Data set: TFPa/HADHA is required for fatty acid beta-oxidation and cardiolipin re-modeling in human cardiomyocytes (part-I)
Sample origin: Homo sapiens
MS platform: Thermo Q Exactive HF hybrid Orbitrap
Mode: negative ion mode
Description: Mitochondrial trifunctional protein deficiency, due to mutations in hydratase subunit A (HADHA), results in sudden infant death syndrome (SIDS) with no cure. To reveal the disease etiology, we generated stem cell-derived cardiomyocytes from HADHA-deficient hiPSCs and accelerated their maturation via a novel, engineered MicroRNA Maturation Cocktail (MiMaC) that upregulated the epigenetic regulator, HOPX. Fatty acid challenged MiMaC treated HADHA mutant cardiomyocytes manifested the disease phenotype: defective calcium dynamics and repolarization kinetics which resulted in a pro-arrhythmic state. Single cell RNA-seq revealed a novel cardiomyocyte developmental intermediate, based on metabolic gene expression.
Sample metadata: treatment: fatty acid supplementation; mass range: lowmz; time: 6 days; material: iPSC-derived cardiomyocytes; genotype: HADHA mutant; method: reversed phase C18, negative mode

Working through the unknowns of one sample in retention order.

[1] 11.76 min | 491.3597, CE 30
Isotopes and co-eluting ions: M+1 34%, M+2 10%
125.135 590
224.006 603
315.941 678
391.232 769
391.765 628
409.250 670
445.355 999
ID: Best ion formula, uncertain: C26H51O8-. Some main peaks are unassigned, so the spectrum may be mixed.

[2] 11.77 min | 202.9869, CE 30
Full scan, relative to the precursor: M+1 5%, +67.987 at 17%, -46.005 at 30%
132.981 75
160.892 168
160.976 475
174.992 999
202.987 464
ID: Candidate ion formulas, none certain: C5H4N2O5P-, score 0.71. Under C5H4N2O5P-: peaks explained: 174.992 C4H4N2O4P-, 160.976 C3H2N2O4P-, 132.981 C2H2N2O3P-. Precursor loses CO to 174.992, C2H2O to 160.976.

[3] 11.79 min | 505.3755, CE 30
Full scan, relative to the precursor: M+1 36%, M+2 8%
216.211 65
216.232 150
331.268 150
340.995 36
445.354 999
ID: Best ion formula, uncertain: C27H53O8-. This scan alone may not settle the call.
Peak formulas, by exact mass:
  445.354 C25H49O6- (loss of C2H4O2)

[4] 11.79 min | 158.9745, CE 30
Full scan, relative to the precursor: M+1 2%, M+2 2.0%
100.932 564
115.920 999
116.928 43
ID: Reads as inorganic or metal-containing ion.

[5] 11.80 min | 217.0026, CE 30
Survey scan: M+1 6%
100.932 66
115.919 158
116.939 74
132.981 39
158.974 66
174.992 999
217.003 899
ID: Reads as inorganic or metal-containing ion.

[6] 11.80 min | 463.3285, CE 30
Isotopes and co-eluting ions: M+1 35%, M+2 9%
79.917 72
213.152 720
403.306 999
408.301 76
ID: Best ion formula, uncertain: C24H47O8-.
Peak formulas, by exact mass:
  403.306 C22H43O6- (loss of C2H4O2)
Candidates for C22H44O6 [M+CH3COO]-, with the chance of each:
  0.20 2-hexadecoxy-6-(hydroxymethyl)oxane-3,4,5-triol, CCCCCCCCCCCCCCCCOC1OC(CO)C(O)C(O)C1O
  0.80 none of these

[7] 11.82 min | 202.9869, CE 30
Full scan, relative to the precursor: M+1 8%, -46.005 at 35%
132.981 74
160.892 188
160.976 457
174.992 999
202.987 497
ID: Candidate ion formulas, none certain: C5H4N2O5P-, score 0.49. Precursor loses CO to 174.992, C2H2O to 160.976.

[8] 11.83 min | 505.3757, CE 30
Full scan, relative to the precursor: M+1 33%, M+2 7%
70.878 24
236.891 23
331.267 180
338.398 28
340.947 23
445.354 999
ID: Best ion formula, uncertain: C27H53O8-.
Peak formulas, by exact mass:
  445.354 C25H49O6- (loss of C2H4O2)

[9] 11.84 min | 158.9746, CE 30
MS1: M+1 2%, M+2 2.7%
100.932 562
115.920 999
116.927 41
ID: Reads as inorganic or metal-containing ion.

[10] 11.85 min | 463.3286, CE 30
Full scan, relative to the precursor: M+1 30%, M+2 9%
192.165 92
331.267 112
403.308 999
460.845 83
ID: Best ion formula, uncertain: C24H47O8-.

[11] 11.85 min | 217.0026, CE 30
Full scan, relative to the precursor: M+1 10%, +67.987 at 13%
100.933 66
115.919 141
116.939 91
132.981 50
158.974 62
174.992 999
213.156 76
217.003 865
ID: Reads as inorganic or metal-containing ion.

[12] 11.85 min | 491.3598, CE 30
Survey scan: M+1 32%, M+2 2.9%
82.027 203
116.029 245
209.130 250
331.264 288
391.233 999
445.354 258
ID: Best ion formula, uncertain: C26H51O8-. This scan alone may not settle the call.
Peak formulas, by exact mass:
  391.233 C19H35O8-
  445.354 C25H49O6- (loss of CH2O2)

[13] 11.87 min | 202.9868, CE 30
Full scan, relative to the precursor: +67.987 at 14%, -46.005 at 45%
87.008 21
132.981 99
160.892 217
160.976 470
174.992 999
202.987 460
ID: Candidate ion formulas, none certain: C6H4ClN2O4-, score 0.41. Precursor loses CO to 174.992, C2H2O to 160.976.

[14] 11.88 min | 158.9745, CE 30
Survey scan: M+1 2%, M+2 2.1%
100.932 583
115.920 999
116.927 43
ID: Reads as inorganic or metal-containing ion.

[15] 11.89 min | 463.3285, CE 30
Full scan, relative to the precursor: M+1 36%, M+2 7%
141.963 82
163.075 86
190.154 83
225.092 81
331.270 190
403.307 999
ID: Best ion formula, uncertain: C24H47O8-.
Peak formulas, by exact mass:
  403.307 C22H43O6- (loss of C2H4O2)
Candidates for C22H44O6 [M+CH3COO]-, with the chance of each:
  0.16 2-hexadecoxy-6-(hydroxymethyl)oxane-3,4,5-triol, CCCCCCCCCCCCCCCCOC1OC(CO)C(O)C(O)C1O
  0.84 none of these

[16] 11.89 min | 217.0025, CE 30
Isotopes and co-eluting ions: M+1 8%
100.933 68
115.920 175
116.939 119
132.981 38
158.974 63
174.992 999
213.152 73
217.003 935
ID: Reads as inorganic or metal-containing ion.

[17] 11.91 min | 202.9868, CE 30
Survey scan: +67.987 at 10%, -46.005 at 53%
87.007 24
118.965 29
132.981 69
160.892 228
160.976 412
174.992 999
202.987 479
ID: Candidate ion formulas, none certain: C6H4ClN2O4-, score 0.41; C5H4N2O5P-, score 0.14. Precursor loses CO to 174.992, C2H2O to 160.976.

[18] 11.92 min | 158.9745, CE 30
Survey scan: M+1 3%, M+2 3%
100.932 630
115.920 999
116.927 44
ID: Reads as inorganic or metal-containing ion.

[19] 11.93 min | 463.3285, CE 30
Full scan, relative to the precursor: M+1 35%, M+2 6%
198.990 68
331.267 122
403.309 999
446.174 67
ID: The ion is C24H47O8-. This scan alone may not settle the call.

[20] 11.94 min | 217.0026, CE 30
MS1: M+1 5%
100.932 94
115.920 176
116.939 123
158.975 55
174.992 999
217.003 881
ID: Reads as inorganic or metal-containing ion.

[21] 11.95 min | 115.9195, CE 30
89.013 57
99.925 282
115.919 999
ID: Reads as inorganic or metal-containing ion. This scan alone may not settle the call.

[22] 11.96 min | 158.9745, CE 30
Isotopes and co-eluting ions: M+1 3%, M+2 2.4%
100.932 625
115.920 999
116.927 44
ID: Reads as inorganic or metal-containing ion.

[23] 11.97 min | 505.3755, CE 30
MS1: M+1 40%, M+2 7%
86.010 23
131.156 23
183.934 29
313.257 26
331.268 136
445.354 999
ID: The ion is C27H53O8-. This scan alone may not settle the call.
Peak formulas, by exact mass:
  445.354 C25H49O6- (loss of C2H4O2)

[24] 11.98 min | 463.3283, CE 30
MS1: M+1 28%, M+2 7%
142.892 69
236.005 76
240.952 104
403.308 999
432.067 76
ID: The ion is C24H47O8-.

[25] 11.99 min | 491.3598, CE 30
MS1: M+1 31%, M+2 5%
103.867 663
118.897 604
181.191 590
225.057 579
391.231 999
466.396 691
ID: Best ion formula, uncertain: C26H51O8-. This scan alone may not settle the call. Some main peaks are unassigned, so the spectrum may be mixed.

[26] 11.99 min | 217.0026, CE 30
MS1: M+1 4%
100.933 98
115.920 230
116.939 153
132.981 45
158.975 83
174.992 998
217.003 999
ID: Reads as inorganic or metal-containing ion.

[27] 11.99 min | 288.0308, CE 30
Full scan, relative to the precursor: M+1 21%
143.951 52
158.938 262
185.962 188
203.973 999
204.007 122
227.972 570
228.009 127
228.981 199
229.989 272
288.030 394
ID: Reads as inorganic or metal-containing ion.

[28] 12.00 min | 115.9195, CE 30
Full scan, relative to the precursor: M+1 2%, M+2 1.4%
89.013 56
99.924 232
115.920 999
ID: Reads as inorganic or metal-containing ion. This scan alone may not settle the call.

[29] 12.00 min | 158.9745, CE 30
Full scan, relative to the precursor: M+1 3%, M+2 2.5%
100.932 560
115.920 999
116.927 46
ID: Reads as inorganic or metal-containing ion.

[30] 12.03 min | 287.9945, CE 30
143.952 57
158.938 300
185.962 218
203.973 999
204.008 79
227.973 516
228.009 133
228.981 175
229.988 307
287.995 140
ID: Reads as inorganic or metal-containing ion. The spectrum may be mixed.
